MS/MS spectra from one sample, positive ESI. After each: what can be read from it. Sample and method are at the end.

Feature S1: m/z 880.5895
478.3859 ... 372 | 502.3365 ... 563 C26H48NO8+ | 526.3561 ... 290 C25H52NO10+ | 556.4505 ... 398 C32H63NO4P+ | 576.1974 ... 204 | 600.2913 ... 718 | 625.2106 ... 456 | 820.3755 ... 999 | 821.5514 ... 642 C43H82O12P+ | 844.3969 ... 263
Annotation?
Ion formula probably C45H87NO13P+. This scan alone may not settle the call. Retention time: 17.3 min.

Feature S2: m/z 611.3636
443.1775 ... 130 C28H28O3P+ | 499.2396 ... 999 C32H36O3P+ | 555.3025 ... 232 C36H44O3P+
Identity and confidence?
Ion formula probably C40H52O3P+. Class: Benzene and substituted derivatives. Retention time: 15.7 min.
Possible structures for C40H51O3P [M+H]+ (probability): CC(C)(C)c1ccc(OP(Oc2ccc(-c3ccccc3)cc2)Oc2ccc(C(C)(C)C)cc2C(C)(C)C)c(C(C)(C)C)c1 (in silico) 0.10 | none of these 0.90

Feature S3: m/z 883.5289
282.9357 ... 877 | 601.4402 ... 417 C37H62O4P+ | 621.3104 ... 27 | 623.4618 ... 999 | 641.5385 ... 98 | 865.5411 ... 41
Identity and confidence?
Likely the lipid PI 36:3 (C45H81O13P, [M+Na]+). This scan alone may not settle the call. Retention time: 15.5 min.

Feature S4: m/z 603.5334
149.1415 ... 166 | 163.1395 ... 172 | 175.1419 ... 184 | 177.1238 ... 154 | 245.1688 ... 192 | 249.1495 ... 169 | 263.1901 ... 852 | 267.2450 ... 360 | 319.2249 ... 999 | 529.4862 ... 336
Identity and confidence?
Ion formula probably C39H71O4+. Much of the strong signal is not assigned to this ion. Retention time: 17.3 min.

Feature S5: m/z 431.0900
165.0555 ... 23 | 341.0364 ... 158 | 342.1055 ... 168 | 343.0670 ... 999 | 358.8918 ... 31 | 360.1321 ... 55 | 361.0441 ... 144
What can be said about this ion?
Reads as inorganic or metal-containing ion. This scan alone may not settle the call. Retention time: 16.2 min.

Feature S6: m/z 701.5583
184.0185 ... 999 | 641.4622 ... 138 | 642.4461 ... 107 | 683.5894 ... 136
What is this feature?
Ion formula probably C39H78N2O6P+. This scan alone may not settle the call. Retention time: 16.8 min.

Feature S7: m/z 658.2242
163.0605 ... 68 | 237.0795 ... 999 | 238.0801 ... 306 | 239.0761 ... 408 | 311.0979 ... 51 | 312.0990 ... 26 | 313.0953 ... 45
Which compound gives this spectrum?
Formula candidates: C40H36NO6S+ (100% of fragment height). Retention time: 16.4 min.

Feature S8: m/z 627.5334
91.0539 ... 188 C7H7+ | 93.0696 ... 121 C7H9+ | 95.0852 ... 326 C7H11+ | 105.0697 ... 180 C8H9+ | 109.1009 ... 176 C8H13+ | 119.0854 ... 245 C9H11+ | 133.1012 ... 176 C10H13+ | 203.1795 ... 218 C15H23+ | 341.3047 ... 999 C21H41O3+ | 627.5345 ... 406 C41H71O4+ (precursor)
Best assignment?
Ion formula probably C41H71O4+. Retention time: 17.2 min.

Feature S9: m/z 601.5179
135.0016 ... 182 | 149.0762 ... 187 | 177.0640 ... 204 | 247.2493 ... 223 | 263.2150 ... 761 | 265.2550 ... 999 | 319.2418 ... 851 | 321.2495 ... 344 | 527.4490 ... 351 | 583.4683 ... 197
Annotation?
Ion formula probably C39H69O4+. This scan alone may not settle the call. Retention time: 15.3 min.

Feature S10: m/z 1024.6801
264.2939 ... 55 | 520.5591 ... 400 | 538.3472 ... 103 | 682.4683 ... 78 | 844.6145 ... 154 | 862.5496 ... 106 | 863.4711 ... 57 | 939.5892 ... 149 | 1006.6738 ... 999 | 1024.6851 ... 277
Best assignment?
Ion formula probably C52H98NO18+. This scan alone may not settle the call. Retention time: 17.8 min.

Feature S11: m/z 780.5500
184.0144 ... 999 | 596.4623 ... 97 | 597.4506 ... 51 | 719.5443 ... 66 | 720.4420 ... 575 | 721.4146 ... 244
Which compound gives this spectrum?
Ion formula probably C44H79NO8P+. Retention time: 17.5 min.

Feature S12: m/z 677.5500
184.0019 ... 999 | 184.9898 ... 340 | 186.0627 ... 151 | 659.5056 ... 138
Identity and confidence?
Reads as inorganic or metal-containing ion. This scan alone may not settle the call. Retention time: 16.1 min.

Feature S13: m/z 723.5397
146.9819 ... 123 C2H5NaO4P+ | 500.4829 ... 26 | 518.4937 ... 29 | 540.4751 ... 999 | 664.4676 ... 426 C36H68NNaO6P+ | 723.5429 ... 46 C39H77N2NaO6P+ (precursor)
Best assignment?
A weak lead: SM 34:2;O2, C39H77N2O6P, [M+Na]+. Retention time: 16.4 min.

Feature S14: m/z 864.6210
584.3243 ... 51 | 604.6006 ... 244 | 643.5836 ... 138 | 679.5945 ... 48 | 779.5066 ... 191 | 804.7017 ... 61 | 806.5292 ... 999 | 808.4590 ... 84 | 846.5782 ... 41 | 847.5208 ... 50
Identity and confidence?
Ion formula probably C46H90NO11S+. Much of the strong signal is not assigned to this ion. Retention time: 17.3 min.

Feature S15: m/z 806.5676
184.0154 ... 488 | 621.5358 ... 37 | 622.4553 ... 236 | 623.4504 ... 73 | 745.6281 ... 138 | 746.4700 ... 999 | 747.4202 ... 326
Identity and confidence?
Ion formula probably C46H81NO8P+. Much of the strong signal is not assigned to this ion. Retention time: 17.5 min.

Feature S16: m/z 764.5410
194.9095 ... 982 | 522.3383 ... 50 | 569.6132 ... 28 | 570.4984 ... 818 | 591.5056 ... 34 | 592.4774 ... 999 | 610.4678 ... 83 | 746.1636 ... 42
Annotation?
Ion formula probably C40H79NO10P+. This scan alone may not settle the call. Retention time: 16.0 min.

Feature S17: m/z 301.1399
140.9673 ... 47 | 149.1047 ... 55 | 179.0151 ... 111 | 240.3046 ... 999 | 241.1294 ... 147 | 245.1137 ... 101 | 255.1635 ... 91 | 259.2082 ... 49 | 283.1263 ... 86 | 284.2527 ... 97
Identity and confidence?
Ion formula probably C16H22NaO4+. Another ion of the same compound would help confirm this. Retention time: 16.9 min.

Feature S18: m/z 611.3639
443.1774 ... 124 C28H28O3P+ | 499.2396 ... 999 C32H36O3P+ | 555.3026 ... 263 C36H44O3P+ | 611.3649 ... 22 C40H52O3P+ (precursor)
What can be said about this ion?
Ion formula probably C40H52O3P+. Class: Benzene and substituted derivatives. Retention time: 16.3 min.
Possible structures for C40H51O3P [M+H]+ (probability): CC(C)(C)c1ccc(OP(Oc2ccc(-c3ccccc3)cc2)Oc2ccc(C(C)(C)C)cc2C(C)(C)C)c(C(C)(C)C)c1 (in silico) 0.10 | none of these 0.90

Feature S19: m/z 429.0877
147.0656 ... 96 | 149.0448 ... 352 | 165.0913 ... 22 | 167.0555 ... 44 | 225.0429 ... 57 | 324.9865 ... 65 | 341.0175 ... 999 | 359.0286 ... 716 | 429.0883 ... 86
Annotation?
Reads as siloxane background ion. Retention time: 16.2 min.

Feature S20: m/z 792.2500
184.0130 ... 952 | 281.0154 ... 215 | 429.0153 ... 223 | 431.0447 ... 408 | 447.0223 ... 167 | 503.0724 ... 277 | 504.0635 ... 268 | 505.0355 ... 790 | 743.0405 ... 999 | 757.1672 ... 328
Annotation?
Reads as siloxane background ion. This scan alone may not settle the call. Retention time: 17.0 min.

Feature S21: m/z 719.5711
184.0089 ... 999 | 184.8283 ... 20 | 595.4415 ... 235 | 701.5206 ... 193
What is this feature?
Ion formula probably C39H80N2O7P+. This scan alone may not settle the call. Retention time: 17.5 min.

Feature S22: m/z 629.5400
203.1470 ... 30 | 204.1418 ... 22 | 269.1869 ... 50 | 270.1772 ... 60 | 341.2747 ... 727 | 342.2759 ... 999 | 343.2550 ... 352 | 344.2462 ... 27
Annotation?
Ion formula C41H71O4+; adduct and structure open. What was isolated is the M+2 isotope of that ion. Retention time: 17.1 min.

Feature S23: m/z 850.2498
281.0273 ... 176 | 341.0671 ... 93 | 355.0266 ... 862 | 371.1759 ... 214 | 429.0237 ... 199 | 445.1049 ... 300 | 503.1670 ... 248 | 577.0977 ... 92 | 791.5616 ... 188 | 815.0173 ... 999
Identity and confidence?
Reads as siloxane background ion. This scan alone may not settle the call. Retention time: 15.6 min.

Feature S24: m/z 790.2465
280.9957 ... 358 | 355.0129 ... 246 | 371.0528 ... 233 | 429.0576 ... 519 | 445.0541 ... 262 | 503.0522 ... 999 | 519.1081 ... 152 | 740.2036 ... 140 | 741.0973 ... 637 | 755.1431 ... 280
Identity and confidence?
Reads as siloxane background ion. This scan alone may not settle the call. Retention time: 17.0 min.

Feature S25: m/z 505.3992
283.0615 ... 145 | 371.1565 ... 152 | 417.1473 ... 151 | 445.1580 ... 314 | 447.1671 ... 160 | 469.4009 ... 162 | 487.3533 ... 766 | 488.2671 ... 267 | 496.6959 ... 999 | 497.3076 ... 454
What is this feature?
Ion formula probably C30H53N2O4+. This scan alone may not settle the call. Much of the strong signal is not assigned to this ion. Retention time: 15.3 min.

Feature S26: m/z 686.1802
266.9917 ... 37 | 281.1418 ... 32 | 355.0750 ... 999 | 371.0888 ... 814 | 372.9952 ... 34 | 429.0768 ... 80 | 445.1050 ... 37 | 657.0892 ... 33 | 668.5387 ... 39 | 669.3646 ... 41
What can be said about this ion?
Reads as siloxane background ion. This scan alone may not settle the call. Retention time: 16.0 min.

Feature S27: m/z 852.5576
264.9213 ... 24 | 282.9488 ... 999 C6H4O11P+ | 570.4607 ... 398 | 592.4631 ... 440 C36H65O4P+• | 610.4260 ... 96
What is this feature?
A weak lead: PI 34:2, C43H79O13P, [M+NH4]+. Another ion of the same compound would help confirm this. Retention time: 15.6 min.

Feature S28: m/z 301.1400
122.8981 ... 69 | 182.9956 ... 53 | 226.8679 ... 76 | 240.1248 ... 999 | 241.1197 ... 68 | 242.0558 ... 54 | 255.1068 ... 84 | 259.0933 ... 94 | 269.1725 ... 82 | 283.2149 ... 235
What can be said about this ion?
Ion formula probably C16H22NaO4+. This scan alone may not settle the call. Retention time: 15.8 min.

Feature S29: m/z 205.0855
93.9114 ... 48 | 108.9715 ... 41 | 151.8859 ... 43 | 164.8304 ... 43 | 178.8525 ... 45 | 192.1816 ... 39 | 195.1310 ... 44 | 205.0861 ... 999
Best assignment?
Ion formula probably C12H13O3+. This scan alone may not settle the call. Retention time: 16.7 min.

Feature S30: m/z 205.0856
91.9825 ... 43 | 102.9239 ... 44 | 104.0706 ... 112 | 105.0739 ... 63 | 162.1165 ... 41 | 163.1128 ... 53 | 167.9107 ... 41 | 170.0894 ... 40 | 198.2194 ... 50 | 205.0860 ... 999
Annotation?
Ion formula probably C12H13O3+. This scan alone may not settle the call. Retention time: 15.6 min.

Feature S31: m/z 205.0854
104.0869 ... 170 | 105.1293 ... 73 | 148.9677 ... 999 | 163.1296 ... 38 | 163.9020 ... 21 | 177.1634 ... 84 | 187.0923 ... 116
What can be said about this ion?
Ion formula probably C12H13O3+. This scan alone may not settle the call. Much of the strong signal is not assigned to this ion. Retention time: 16.2 min.

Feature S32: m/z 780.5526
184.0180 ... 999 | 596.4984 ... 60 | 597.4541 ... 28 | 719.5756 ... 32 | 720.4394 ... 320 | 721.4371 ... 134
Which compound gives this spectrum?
Ion formula probably C44H79NO8P+. Much of the strong signal is not assigned to this ion. Retention time: 17.0 min.

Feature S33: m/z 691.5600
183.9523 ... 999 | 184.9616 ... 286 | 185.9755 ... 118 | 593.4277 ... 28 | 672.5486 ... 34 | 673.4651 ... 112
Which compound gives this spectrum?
Reads as inorganic or metal-containing ion. This scan alone may not settle the call. Retention time: 17.1 min.

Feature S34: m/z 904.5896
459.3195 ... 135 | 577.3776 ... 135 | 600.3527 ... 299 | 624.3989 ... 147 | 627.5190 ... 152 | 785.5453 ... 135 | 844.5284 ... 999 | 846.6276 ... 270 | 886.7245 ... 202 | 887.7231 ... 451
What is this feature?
Ion formula probably C47H87NO13P+. This scan alone may not settle the call. Retention time: 17.1 min.

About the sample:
Species: Homo sapiens
MS platform: LTQ Velos ETD
Material: blood plasma
Method: LC-MS/MS lipidomics, positive mode
Clinical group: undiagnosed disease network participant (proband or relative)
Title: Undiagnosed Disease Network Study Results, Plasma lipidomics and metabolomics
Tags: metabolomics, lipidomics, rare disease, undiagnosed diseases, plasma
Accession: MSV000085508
